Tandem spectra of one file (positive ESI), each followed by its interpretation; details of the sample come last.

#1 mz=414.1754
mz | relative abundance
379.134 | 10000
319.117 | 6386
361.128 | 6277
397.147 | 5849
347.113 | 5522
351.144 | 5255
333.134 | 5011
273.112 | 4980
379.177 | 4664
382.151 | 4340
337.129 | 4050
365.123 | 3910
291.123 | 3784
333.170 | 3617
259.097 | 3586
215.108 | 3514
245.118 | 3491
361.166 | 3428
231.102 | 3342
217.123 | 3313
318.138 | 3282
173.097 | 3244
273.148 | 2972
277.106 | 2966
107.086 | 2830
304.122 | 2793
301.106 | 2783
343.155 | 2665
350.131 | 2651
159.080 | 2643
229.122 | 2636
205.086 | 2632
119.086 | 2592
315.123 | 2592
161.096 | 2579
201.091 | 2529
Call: Fragments with one fitting formula: 119.086 C9H11+, 107.086 C8H11+. RT 5.3 min.

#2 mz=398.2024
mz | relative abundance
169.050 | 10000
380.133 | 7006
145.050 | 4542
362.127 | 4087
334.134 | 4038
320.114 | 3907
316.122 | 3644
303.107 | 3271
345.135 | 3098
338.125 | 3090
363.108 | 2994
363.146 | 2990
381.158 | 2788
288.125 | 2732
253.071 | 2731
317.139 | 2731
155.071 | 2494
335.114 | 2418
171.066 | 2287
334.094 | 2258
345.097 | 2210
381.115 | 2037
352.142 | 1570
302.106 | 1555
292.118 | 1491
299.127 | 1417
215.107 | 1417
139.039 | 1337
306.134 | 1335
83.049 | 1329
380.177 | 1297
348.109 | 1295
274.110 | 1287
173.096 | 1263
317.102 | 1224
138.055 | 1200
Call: Fragments with one fitting formula: 171.066 C9H7N4+, 169.050 C8H9O4+, 155.071 C8H11O3+, 145.050 C6H9O4+, 139.039 C7H7O3+, 138.055 C7H8NO2+, 83.049 C5H7O+. RT 3.6 min.

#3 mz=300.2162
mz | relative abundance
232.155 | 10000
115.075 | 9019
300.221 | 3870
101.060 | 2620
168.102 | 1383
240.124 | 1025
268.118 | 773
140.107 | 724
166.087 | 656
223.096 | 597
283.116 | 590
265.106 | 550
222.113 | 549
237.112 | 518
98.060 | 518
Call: Fragments with one fitting formula: 140.107 C8H14NO+, 115.075 C6H11O2+, 101.060 C5H9O2+, 98.060 C5H8NO+. RT 5.2 min.

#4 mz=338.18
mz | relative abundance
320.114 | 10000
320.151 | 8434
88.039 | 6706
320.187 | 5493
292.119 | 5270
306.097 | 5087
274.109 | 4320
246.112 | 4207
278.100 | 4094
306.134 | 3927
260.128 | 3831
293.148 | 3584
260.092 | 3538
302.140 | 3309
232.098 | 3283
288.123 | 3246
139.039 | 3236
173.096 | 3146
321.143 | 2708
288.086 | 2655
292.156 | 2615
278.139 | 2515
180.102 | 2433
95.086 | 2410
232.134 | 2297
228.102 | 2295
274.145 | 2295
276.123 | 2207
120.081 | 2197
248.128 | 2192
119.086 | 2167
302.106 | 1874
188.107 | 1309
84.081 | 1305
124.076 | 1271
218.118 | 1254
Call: Fragments with one fitting formula: 139.039 C7H7O3+, 124.076 C7H10NO+, 120.081 C8H10N+, 119.086 C9H11+, 95.086 C7H11+, 88.039 C3H6NO2+, 84.081 C5H10N+. RT 3.9 min.

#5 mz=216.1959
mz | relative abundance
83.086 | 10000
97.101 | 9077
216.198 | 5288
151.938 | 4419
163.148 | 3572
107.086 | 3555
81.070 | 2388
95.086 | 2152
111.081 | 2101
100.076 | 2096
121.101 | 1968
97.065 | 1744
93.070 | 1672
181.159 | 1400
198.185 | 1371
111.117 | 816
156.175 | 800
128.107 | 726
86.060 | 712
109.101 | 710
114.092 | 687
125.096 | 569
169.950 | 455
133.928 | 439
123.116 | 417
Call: Fragments with one fitting formula: 156.175 C10H22N+, 128.107 C7H14NO+, 114.092 C6H12NO+, 111.117 C8H15+, 100.076 C5H10NO+, 97.101 C7H13+, 86.060 C4H8NO+, 83.086 C6H11+. RT 9.5 min.

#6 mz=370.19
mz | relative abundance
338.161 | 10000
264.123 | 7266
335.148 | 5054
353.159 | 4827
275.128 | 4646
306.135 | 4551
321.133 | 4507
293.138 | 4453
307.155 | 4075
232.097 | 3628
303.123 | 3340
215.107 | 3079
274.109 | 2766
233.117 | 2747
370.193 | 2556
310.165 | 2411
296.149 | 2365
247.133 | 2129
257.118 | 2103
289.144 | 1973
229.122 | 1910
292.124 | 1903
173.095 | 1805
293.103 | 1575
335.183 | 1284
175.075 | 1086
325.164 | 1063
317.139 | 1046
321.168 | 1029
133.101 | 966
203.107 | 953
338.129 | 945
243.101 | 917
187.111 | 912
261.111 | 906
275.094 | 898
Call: Probably not a sample metabolite as such: calcium adduct ion, CaC17H32NO5+. RT 6.8 min.

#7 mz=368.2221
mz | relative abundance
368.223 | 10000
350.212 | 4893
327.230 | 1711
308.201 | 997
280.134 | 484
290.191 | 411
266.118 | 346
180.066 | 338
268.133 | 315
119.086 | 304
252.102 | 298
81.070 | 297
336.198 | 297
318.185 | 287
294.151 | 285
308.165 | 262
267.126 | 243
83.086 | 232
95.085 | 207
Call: Fragments with one fitting formula: 119.086 C9H11+, 81.070 C6H9+. RT 10.7 min.

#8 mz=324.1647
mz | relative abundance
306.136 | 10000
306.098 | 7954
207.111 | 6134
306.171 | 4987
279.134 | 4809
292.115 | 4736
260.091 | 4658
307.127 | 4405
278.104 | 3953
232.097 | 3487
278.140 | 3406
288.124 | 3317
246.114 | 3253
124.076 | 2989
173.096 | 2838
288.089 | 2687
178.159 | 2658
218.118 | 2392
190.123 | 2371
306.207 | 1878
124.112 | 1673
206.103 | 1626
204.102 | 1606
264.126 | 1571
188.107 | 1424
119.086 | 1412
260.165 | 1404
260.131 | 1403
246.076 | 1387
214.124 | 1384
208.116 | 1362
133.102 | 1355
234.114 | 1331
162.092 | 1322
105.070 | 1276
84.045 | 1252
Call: Fragments with one fitting formula: 133.102 C10H13+, 124.112 C8H14N+, 124.076 C7H10NO+, 119.086 C9H11+, 105.070 C8H9+, 84.045 C4H6NO+. RT 3.2 min.

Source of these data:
Source given for the study: environmental samples
Acquired on: Q Exactive
Preparation in this study: Seawater extracted by PPL solid-phase extraction, eluted with 100% methanol; reverse-phase C18 LC-MS/MS on a Q Exactive in positive electrospray mode.
Study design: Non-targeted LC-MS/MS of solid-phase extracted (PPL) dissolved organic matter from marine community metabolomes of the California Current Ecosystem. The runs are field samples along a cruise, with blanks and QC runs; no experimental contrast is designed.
Latitude and longitude as deposited: 34.85 N, 121.57 W
Extract: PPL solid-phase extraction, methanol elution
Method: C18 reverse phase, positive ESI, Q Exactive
Material: seawater dissolved organic matter
Study: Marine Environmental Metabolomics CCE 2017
Tags: Metabolomics, Dissolved Organic Matter, DOM, Environmental Metabolomics
MassIVE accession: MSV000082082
